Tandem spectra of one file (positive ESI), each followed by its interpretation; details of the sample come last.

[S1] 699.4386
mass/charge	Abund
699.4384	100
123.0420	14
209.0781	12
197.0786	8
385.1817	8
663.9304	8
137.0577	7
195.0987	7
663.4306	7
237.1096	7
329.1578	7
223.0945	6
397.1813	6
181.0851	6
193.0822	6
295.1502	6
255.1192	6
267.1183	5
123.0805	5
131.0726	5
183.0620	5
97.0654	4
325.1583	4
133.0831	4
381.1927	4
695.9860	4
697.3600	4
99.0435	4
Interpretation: Fragments with one fitting formula: 97.0654 C6H9O+. No formula scored well. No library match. Retention time: 479 s.

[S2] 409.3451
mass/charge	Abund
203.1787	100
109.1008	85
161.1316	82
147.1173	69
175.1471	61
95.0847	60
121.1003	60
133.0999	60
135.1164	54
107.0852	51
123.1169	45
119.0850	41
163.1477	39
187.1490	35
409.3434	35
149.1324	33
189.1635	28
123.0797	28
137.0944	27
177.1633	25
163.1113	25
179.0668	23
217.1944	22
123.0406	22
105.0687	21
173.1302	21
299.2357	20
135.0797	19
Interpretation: Ion formula C29H45O+; adduct and structure open. A better scan would help confirm this. Retention time: 495 s.
Assigned peaks: 95.0847 C7H11+ | 105.0687 C8H9+ | 107.0852 C8H11+ | 109.1008 C8H13+ | 119.0850 C9H11+ | 121.1003 C9H13+ | 123.1169 C9H15+ | 133.0999 C10H13+ | 135.0797 C9H11O+ | 135.1164 C10H15+ | 147.1173 C11H15+ | 149.1324 C11H17+ | 161.1316 C12H17+ | 163.1113 C11H15O+ | 163.1477 C12H19+ | 175.1471 C13H19+ | 177.1633 C13H21+ | 187.1490 C14H19+ | 189.1635 C14H21+ | 203.1787 C15H23+ | 217.1944 C16H25+ loss of C13H20O | 299.2357 C21H31O+ loss of C8H14 | 409.3434 C29H45O+ (precursor)
Possible structures for C29H44O [M+H]+ (probability): 24-Norursa-3,12-dien-11-one, CC1=CCCC2(C)C1CCC1(C)C2C(=O)C=C2C3C(C)C(C)CCC3(C)CCC21C, p=14% | CC1(C)CCC2=C(C1)C1=CCC3C4(C)CCC(=O)C(C)(C)C4CCC3(C)C1(C)CC2 (in silico), p=3% | something else, p=83%

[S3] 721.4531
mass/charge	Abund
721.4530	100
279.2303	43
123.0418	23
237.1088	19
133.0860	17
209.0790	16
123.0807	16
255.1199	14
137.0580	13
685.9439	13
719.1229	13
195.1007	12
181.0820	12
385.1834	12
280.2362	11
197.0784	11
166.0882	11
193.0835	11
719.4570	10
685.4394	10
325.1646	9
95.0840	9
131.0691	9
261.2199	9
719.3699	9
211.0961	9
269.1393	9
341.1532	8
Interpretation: No formula scored well. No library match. Retention time: 479 s.

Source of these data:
Sample origin: Homo sapiens
MS platform: maXis
Preparation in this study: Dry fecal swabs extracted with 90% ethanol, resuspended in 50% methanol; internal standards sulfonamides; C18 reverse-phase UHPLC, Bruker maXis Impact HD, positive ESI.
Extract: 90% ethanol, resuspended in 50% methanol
Material: feces (swab extract)
Method: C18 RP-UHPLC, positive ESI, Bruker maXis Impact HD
Title: feeding study
